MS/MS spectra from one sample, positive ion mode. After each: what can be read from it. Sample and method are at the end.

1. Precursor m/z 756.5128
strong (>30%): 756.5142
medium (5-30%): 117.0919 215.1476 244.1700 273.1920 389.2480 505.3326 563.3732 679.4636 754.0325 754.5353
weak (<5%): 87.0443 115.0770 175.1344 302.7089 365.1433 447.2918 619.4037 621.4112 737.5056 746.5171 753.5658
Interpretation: Ion formula probably C41H75NO9P+. This scan alone may not settle the call. Retention time: 8.5 min.

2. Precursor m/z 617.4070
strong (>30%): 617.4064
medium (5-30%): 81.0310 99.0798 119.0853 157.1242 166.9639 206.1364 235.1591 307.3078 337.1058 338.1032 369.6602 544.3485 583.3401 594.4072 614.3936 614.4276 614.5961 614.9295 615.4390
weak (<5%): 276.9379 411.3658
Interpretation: Ion formula probably C36H57O8+. This scan alone may not settle the call. Retention time: 8.5 min.

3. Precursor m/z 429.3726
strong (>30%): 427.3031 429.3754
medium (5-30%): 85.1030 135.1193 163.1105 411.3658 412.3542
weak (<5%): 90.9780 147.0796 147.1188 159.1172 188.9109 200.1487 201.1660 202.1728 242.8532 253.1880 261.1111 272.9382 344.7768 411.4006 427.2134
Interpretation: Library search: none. No formula scored well. Small ions: 159.1172 C12H15+. Retention time: 8.5 min.

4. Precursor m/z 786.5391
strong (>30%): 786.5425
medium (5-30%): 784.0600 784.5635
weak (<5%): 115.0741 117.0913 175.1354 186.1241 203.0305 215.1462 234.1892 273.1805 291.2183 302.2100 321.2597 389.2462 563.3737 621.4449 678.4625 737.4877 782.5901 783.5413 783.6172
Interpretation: Ion formula probably C46H77NO7P+. This scan alone may not settle the call. Retention time: 8.5 min.

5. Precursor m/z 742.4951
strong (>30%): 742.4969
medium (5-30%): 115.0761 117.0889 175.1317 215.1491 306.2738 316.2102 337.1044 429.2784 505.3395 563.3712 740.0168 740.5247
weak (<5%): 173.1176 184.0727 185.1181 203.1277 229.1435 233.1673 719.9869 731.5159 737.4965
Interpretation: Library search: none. No formula scored well. Small ions: 173.1176 C9H17O3+, 115.0761 C6H11O2+. Retention time: 8.5 min.

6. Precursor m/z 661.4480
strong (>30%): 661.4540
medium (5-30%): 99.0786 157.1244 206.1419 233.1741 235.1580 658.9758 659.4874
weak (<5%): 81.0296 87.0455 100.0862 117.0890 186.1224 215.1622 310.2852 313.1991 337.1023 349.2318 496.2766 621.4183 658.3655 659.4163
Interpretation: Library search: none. No formula scored well. Small ions: 100.0862 C4H10N3+. Retention time: 8.5 min.

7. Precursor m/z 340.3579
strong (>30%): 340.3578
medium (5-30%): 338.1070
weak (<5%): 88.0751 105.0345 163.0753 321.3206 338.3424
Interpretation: Ion formula probably C22H46NO+. Retention time: 8.6 min.

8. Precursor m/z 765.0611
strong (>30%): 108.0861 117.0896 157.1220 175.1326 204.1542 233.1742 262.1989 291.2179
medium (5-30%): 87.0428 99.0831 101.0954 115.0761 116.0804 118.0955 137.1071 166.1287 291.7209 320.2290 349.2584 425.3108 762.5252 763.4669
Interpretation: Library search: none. No formula scored well. Small ions: 137.1071 C8H13N2+, 115.0761 C6H11O2+. Retention time: 8.6 min.

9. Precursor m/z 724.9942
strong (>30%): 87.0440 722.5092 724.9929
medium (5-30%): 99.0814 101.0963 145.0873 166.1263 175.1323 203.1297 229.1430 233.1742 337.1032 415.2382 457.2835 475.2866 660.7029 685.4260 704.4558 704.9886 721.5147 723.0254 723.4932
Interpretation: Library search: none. No formula scored well. Mass differences fit HF to 704.9886. Small ions: 101.0963 C6H13O+, 87.0440 C4H7O2+. Retention time: 8.6 min.

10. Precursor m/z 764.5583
strong (>30%): 117.0914 [C6H13O2+] 175.1328 [C9H19O3+] 204.1532 233.1756 [C12H25O4+]
medium (5-30%): 87.0446 [C4H7O2+] 99.0786 101.0714 101.0965 [C6H13O+] 108.0856 115.0750 [C6H11O2+] 118.0930 137.1076 157.1229 [C9H17O2+] 166.1280 176.1380 195.1483 262.1966 291.2157 292.2198 337.1046 367.2654 407.2968
Interpretation: A weak lead: PC 36:4, C44H80NO8P, [M+H-H2O]+. This scan alone may not settle the call. Estimated probability 0.68. Retention time: 8.6 min.

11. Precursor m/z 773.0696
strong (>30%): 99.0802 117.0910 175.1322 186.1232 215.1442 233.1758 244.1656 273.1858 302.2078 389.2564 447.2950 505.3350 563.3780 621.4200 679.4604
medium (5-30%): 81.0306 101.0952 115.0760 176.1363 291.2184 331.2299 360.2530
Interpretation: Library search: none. No formula scored well. Small ions: 117.0910 C6H13O2+, 115.0760 C6H11O2+. Retention time: 8.6 min.

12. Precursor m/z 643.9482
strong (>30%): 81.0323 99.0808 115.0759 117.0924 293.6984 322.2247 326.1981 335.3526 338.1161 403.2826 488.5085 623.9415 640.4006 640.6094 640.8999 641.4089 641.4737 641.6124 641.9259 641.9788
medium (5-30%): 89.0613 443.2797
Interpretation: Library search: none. No formula scored well. Mass differences fit HF to 623.9415. Small ions: 115.0759 C6H11O2+, 99.0808 C6H11O+. Retention time: 8.6 min.

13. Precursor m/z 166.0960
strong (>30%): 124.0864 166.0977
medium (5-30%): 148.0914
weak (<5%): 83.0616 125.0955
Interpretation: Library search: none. No formula scored well. Mass differences fit C2H2O to 124.0864. Small ions: 124.0864 C6H10N3+. Retention time: 8.6 min.

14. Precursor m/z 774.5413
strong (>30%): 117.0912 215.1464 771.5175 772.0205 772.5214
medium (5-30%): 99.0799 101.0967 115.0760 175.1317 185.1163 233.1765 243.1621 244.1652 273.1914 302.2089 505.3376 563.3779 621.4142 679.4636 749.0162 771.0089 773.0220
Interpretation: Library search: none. No formula scored well. Small ions: 117.0912 C6H13O2+, 115.0760 C6H11O2+, 101.0967 C6H13O+. Retention time: 8.6 min.

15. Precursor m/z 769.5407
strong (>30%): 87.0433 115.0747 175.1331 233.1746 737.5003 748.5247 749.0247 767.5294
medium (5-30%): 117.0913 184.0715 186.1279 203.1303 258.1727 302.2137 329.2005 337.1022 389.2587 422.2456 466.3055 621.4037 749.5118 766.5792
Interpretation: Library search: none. No formula scored well. Small ions: 117.0913 C6H13O2+, 87.0433 C4H7O2+. Retention time: 8.7 min.

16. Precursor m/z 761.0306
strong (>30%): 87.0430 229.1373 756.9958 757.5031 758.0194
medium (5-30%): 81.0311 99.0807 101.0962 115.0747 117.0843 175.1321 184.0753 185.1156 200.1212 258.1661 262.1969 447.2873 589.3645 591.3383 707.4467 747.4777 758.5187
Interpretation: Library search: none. No formula scored well. Small ions: 101.0962 C6H13O+, 99.0807 C6H11O+. Retention time: 8.7 min.

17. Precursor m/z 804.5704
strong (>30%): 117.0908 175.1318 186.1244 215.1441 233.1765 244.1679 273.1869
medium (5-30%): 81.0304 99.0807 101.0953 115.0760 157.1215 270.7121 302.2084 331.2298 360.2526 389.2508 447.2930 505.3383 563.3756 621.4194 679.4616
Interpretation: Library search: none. No formula scored well. Small ions: 115.0760 C6H11O2+, 99.0807 C6H11O+. Retention time: 8.7 min.

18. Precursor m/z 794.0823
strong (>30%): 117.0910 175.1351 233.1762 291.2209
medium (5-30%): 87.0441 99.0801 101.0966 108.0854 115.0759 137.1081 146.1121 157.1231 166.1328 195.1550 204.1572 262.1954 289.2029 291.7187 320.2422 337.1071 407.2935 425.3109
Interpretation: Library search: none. No formula scored well. Small ions: 166.1328 C9H16N3+, 137.1081 C8H13N2+, 117.0910 C6H13O2+, 115.0759 C6H11O2+, 101.0966 C6H13O+, 87.0441 C4H7O2+. Retention time: 8.7 min.

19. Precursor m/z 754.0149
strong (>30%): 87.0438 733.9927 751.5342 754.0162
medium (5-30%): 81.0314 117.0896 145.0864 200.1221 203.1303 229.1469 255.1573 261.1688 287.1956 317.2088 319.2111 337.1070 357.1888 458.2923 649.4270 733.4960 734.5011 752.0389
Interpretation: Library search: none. No formula scored well. Small ions: 145.0864 C7H13O3+, 87.0438 C4H7O2+. Retention time: 8.7 min.

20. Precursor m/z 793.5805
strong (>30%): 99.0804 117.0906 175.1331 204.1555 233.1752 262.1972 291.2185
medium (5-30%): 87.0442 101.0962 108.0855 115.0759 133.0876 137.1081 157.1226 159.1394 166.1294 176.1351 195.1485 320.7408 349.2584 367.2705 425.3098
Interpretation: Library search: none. No formula scored well. Small ions: 157.1226 C9H17O2+, 137.1081 C8H13N2+, 115.0759 C6H11O2+, 101.0962 C6H13O+, 99.0804 C6H11O+, 87.0442 C4H7O2+. Retention time: 8.8 min.

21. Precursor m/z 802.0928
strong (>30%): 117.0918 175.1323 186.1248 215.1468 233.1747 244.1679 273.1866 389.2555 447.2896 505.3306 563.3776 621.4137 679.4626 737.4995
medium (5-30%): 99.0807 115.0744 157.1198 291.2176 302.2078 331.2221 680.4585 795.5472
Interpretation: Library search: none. No formula scored well. Small ions: 117.0918 C6H13O2+, 99.0807 C6H11O+. Retention time: 8.8 min.

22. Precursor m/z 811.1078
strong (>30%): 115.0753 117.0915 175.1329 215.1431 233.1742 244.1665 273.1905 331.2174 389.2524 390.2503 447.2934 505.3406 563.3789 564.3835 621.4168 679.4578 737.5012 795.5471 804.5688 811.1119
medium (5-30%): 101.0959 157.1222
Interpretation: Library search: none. No formula scored well. Small ions: 157.1222 C9H17O2+, 117.0915 C6H13O2+. Retention time: 8.8 min.

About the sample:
Organism: Homo sapiens
MS platform: maXis
This injection: material: feces
Dataset: Danone fermentation study
Tags: fecal, fermentation, fermented foods
